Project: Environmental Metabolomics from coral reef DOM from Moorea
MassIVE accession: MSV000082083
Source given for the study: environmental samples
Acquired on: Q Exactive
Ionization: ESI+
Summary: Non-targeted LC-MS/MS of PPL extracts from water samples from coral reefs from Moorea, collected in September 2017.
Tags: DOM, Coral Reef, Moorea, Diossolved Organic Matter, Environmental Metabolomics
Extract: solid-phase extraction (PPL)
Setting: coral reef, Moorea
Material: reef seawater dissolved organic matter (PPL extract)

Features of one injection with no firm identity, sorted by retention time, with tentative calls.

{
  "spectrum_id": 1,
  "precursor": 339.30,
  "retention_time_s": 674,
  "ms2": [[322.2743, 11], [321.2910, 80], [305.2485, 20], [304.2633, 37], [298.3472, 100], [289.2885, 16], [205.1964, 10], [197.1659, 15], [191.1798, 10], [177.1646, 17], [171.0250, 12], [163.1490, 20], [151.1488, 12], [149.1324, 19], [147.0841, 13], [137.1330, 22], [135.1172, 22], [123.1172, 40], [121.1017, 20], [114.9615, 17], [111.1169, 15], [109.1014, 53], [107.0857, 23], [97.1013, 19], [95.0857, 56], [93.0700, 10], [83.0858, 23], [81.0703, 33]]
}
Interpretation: Fragments with one fitting formula: 163.1490 C12H19+, 151.1488 C11H19+, 149.1324 C11H17+, 137.1330 C10H17+, 135.1172 C10H15+, 123.1172 C9H15+, 121.1017 C9H13+, 111.1169 C8H15+, 109.1014 C8H13+, 107.0857 C8H11+, 97.1013 C7H13+, 95.0857 C7H11+, 93.0700 C7H9+, 83.0858 C6H11+, 81.0703 C6H9+. Formula: undetermined. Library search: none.

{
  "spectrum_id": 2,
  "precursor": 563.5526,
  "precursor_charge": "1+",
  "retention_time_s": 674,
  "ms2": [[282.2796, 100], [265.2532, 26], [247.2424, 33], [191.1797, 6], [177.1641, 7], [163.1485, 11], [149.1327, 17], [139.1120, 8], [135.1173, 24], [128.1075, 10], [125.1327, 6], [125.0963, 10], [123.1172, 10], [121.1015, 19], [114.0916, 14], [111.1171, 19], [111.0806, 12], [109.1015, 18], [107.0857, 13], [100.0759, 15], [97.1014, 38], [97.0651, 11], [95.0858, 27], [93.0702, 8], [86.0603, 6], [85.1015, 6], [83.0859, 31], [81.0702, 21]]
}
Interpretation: The ion at 282.2796 would be the monomer if this is a proton-bound dimer. Fragments with one fitting formula: 163.1485 C12H19+, 149.1327 C11H17+, 139.1120 C9H15O+, 135.1173 C10H15+, 128.1075 C7H14NO+, 125.1327 C9H17+, 125.0963 C8H13O+, 123.1172 C9H15+, 121.1015 C9H13+, 114.0916 C6H12NO+, 111.1171 C8H15+, 111.0806 C7H11O+, 109.1015 C8H13+, 107.0857 C8H11+, 100.0759 C5H10NO+, 97.1014 C7H13+, 97.0651 C6H9O+, 95.0858 C7H11+, 93.0702 C7H9+, 86.0603 C4H8NO+, 85.1015 C6H13+, 83.0859 C6H11+, 81.0702 C6H9+. Formula: undetermined. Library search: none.

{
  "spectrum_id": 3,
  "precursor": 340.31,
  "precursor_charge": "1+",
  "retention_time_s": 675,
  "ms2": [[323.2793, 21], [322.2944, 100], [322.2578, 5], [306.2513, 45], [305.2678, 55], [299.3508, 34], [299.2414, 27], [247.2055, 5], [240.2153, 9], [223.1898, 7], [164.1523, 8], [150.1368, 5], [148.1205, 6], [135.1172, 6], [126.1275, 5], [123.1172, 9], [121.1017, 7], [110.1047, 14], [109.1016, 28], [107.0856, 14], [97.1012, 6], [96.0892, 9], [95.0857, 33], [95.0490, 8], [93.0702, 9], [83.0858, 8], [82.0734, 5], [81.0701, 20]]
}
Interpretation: Fragments with one fitting formula: 135.1172 C10H15+, 123.1172 C9H15+, 121.1017 C9H13+, 109.1016 C8H13+, 107.0856 C8H11+, 97.1012 C7H13+, 95.0857 C7H11+, 95.0490 C6H7O+, 93.0702 C7H9+, 83.0858 C6H11+, 81.0701 C6H9+. Formula: undetermined. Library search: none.

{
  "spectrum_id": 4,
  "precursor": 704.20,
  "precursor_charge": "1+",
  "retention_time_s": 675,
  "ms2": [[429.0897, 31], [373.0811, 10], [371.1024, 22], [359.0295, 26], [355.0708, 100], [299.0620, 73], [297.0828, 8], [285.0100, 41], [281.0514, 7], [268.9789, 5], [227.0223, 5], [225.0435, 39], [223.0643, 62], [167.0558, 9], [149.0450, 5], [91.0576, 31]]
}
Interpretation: Likely siloxane background ion.

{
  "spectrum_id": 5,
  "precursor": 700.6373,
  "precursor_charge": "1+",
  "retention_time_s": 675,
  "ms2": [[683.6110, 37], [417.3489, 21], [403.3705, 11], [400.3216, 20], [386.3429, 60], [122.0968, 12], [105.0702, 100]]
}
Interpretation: Fragments with one fitting formula: 122.0968 C8H12N+, 105.0702 C8H9+. Formula: undetermined. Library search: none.

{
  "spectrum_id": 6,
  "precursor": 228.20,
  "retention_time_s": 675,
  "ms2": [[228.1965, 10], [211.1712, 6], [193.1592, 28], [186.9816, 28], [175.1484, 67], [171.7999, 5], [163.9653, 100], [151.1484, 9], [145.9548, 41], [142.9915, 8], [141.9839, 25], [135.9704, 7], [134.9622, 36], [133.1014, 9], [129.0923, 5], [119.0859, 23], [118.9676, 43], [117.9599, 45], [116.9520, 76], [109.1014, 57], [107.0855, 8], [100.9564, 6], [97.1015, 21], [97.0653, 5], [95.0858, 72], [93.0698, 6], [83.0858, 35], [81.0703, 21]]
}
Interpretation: Formula: undetermined. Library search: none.

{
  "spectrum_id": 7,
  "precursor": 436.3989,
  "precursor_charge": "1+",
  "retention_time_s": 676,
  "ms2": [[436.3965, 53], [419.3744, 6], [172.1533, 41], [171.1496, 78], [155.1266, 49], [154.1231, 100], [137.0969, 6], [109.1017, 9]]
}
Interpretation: Fragments with one fitting formula: 171.1496 C9H19N2O+, 154.1231 C9H16NO+, 137.0969 C9H13O+, 109.1017 C8H13+. Formula: undetermined. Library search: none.

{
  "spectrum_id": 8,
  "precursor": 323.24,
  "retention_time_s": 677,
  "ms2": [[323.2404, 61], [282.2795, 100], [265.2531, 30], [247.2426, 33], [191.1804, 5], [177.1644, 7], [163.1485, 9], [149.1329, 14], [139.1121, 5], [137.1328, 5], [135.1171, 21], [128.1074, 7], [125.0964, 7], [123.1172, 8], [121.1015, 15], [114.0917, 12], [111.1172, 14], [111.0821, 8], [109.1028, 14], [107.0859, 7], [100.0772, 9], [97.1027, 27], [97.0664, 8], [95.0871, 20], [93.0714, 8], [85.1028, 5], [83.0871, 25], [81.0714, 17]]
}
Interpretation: Fragments with one fitting formula: 163.1485 C12H19+, 149.1329 C11H17+, 139.1121 C9H15O+, 137.1328 C10H17+, 135.1171 C10H15+, 125.0964 C8H13O+, 123.1172 C9H15+, 121.1015 C9H13+, 114.0917 C6H12NO+, 111.1172 C8H15+, 107.0859 C8H11+. Formula: undetermined. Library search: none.

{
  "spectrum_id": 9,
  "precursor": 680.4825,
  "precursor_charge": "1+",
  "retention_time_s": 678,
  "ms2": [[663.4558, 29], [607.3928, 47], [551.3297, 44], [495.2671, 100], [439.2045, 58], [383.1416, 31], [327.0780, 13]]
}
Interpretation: Formula: undetermined. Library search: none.

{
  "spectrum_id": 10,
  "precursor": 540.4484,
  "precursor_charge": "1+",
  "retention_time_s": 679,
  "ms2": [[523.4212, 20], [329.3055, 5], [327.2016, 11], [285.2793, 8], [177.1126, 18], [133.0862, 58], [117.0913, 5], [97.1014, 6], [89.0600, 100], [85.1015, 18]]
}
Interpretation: Fragments with one fitting formula: 133.0862 C6H13O3+, 117.0913 C6H13O2+, 97.1014 C7H13+, 89.0600 C4H9O2+, 85.1015 C6H13+. Formula: undetermined. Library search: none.

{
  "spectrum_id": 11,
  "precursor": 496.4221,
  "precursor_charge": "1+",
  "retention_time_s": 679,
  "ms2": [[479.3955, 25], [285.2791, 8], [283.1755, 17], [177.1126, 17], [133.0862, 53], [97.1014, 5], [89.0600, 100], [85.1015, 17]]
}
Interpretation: Fragments with one fitting formula: 133.0862 C6H13O3+, 89.0600 C4H9O2+, 85.1015 C6H13+. Formula: undetermined. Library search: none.

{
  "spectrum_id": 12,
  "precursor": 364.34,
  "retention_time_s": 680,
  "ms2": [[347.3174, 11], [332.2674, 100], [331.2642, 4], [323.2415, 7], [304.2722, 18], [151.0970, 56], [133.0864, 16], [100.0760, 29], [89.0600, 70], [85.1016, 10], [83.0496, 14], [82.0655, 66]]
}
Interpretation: Fragments with one fitting formula: 151.0970 C6H15O4+, 133.0864 C6H13O3+, 100.0760 C5H10NO+, 89.0600 C4H9O2+, 85.1016 C6H13+, 83.0496 C5H7O+, 82.0655 C5H8N+. Formula: undetermined. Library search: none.

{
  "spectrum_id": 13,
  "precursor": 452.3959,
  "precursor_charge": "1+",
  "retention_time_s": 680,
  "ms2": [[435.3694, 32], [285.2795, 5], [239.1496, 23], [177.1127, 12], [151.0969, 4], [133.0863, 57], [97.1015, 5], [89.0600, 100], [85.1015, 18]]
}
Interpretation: Fragments with one fitting formula: 133.0863 C6H13O3+, 89.0600 C4H9O2+, 85.1015 C6H13+. Formula: undetermined. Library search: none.

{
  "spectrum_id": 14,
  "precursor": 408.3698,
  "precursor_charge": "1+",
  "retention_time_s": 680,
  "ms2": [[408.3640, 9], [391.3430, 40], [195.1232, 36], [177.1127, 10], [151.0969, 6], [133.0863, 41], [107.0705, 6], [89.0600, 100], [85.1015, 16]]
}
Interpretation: Fragments with one fitting formula: 151.0969 C6H15O4+, 133.0863 C6H13O3+, 107.0705 C4H11O3+, 89.0600 C4H9O2+, 85.1015 C6H13+. Formula: undetermined. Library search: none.

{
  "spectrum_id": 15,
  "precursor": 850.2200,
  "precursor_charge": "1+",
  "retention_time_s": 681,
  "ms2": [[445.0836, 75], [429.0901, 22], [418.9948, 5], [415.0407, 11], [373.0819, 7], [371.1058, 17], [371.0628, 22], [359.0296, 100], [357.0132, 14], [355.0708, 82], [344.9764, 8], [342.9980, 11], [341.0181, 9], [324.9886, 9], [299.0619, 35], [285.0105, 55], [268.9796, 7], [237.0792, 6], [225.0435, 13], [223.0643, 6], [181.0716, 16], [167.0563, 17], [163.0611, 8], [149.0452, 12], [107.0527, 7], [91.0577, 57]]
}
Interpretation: Likely siloxane background ion.

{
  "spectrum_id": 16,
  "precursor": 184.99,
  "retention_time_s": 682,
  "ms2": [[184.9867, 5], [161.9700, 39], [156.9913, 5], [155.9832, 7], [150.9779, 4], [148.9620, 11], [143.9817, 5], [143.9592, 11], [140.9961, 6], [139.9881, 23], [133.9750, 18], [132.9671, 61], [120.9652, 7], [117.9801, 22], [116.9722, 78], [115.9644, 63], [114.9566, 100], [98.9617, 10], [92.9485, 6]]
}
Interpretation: Likely inorganic or metal-containing ion.

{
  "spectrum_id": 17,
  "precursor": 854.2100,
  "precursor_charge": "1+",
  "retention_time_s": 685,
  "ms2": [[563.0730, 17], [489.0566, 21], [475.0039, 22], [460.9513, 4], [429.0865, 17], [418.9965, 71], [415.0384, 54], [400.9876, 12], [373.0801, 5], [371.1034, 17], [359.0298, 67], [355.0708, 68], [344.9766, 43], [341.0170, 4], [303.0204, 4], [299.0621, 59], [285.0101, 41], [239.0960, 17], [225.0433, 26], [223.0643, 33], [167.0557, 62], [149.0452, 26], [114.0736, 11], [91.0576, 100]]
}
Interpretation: Likely siloxane background ion.

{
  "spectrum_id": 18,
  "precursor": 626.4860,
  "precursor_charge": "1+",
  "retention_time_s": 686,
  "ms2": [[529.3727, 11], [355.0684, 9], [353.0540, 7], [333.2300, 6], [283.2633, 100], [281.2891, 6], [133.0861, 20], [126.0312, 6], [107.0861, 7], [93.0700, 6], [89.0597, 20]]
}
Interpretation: Fragments with one fitting formula: 133.0861 C6H13O3+, 107.0861 C8H11+, 93.0700 C7H9+, 89.0597 C4H9O2+. Formula: undetermined. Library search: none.

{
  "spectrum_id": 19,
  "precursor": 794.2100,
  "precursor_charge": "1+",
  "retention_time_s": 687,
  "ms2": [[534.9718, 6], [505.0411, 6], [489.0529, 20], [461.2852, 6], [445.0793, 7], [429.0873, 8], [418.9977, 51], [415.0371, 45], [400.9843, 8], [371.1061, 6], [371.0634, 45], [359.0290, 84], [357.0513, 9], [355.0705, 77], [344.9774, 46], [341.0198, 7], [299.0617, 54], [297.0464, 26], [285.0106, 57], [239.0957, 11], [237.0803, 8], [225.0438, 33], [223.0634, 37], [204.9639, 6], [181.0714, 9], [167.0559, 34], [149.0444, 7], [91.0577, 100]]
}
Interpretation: Likely siloxane background ion.
